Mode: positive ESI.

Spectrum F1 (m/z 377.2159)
**+++ >30%** 163.074	177.091
**++ 5-30%** 178.094	179.021	207.098	208.105	209.117	229.092	239.121	241.148	253.139 [C9H21N2O6+ loss of C5H8N4]	257.105	271.159 [C8H23N4O6+ loss of C6H6N2]	272.136 [C10H18N5O4+ (*c1nc(N(CO)COC)nc(N(COC)COC)n1)]	285.156 [C12H21N4O4+ loss of C2H8N2O2]
**+ <5%** 120.050	164.086	168.098 [C4H14N3O4+]	179.111	221.111	244.103 [C8H14N5O4+ loss of C6H15NO2]	258.133	269.142	271.043	331.096	360.112	374.212	375.216
Which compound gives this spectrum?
[M+H]+ of C14H28N6O6, probably COCN(CO)c1nc(N(COC)COC)nc(N(COC)COC)n1. It comes off at 139 s.
Chance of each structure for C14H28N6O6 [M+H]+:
COCN(CO)c1nc(N(COC)COC)nc(N(COC)COC)n1 (0.82)
COCN(COC)c1nc(N(COC)COC)nc(N(COC)OC)n1 (0.03)
none of these (0.15)

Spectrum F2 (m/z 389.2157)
**+++ >30%** 177.089
**++ 5-30%** 178.093	207.100	253.142	283.153 [C11H19N6O3+ loss of C4H10O3]
**+ <5%** 96.049	122.100	148.066	149.033	150.022	163.068	187.138	193.123	201.124	208.104	209.096	210.149	213.023	215.138	239.135	254.160	271.180	272.161	274.085	287.146	319.233	329.201	387.244
What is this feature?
Ion C15H29N6O6+, likely [M+H]+ of C15H28N6O6; structure open. It comes off at 202 s.
Chance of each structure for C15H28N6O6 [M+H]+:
COCN(COC)c1nc(N(COC)COC)nc(N2COC(C)OC2)n1 (0.10)
COCN(COC)c1nc(N(COC)COC)nc(N(COC)C(C)=O)n1 (in silico) (0.03)
none of these (0.87)

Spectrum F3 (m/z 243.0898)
**+++ >30%** 172.087 [C10H10N3+ loss of C2HNO2]	198.071	216.075 [C11H10N3O2+ loss of HCN]	243.091 [C12H11N4O2+ (precursor)]
**++ 5-30%** 91.062	103.053 [C8H7+ loss of C4H4N4O2]	106.065 [C7H8N+ loss of C5H3N3O2]	116.047 [C3H6N3O2+ loss of C9H5N]	119.066	120.080	130.065 [C9H8N+ loss of C3H3N3O2]	139.091	145.079	158.084	161.032	165.044	170.070 [C10H8N3+ loss of C2H3NO2]	173.091	179.020	197.099	199.080	200.084 [C11H10N3O+ loss of HNCO]	215.093 [C11H11N4O+ loss of CO]	217.082
**+ <5%** 171.056 [C10H7N2O+ loss of C2H4N2O]
What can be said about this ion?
[M+H]+ of C12H10N4O2, probably lumichrome, Cc1cc2nc3[nH]c(=O)[nH]c(=O)c3nc2cc1C. Likely class: Pteridines and derivatives. It comes off at 153 s.
Chance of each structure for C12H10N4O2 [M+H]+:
lumichrome, Cc1cc2nc3[nH]c(=O)[nH]c(=O)c3nc2cc1C (0.84)
none of these (0.16)

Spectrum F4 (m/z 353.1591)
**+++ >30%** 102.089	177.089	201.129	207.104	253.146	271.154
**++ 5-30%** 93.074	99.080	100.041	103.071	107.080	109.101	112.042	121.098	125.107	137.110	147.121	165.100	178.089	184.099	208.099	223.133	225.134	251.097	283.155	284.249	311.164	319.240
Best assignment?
Small ions: 107.080 C3H11N2O2+, 100.041 C4H6NO2+. It comes off at 254 s.

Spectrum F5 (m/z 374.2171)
**+++ >30%** 253.145 [C14H21O4+ loss of C4H11NO3]	270.246	271.156 [C14H23O5+ loss of C4H9NO2]
**++ 5-30%** 99.079 [C6H11O+]	109.066 [C7H9O+]	127.076 [C7H11O2+]	185.119 [C10H17O3+ loss of C8H15NO4]	254.148	271.244	272.155	339.186
**+ <5%** 87.039	117.059	135.126	136.118	177.081	179.022	186.132	199.085	201.123	207.118	209.147	226.228	273.149	314.230	340.188	369.162	374.219 [C18H32NO7+ (precursor)]
What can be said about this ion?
Best ion formula, uncertain: C18H32NO7+. It comes off at 236 s.

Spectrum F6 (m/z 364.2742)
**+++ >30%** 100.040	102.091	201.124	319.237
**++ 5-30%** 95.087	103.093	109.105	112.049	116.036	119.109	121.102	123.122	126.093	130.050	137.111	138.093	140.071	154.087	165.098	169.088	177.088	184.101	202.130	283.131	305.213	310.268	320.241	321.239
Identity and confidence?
Small ions: 138.093 C8H12NO+, 121.102 C9H13+, 100.040 C4H6NO2+, 95.087 C7H11+. It comes off at 212 s.

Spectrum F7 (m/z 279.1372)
**+++ >30%** 147.092 [C9H11N2+ loss of C5H8O4]	164.094
**++ 5-30%** 148.095	149.020	165.090 [C10H13O2+ loss of C4H6N2O2]
**+ <5%** 108.071	118.031	120.084	217.102
Best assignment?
Ion C14H19N2O4+, likely [M+H]+ of C14H18N2O4; structure open. It comes off at 89 s.
Chance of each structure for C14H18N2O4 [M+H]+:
alpha-ribazole, Cc1cc2ncn(C3OC(CO)C(O)C3O)c2cc1C (0.47)
none of these (0.53)

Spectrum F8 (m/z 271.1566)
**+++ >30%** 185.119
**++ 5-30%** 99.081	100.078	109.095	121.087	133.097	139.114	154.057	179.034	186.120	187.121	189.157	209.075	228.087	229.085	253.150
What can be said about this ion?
Small ions: 139.114 C9H15O+. Ranked ion formulas (unconfirmed): C14H23O5+ 0.21. It comes off at 238 s.

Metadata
Species named by the depositors: Actinomyces
Mass spectrometer: micrOTOF-Q II
Treatment: monoculture
Dataset: Marine Actinos including LomC and Lym standards
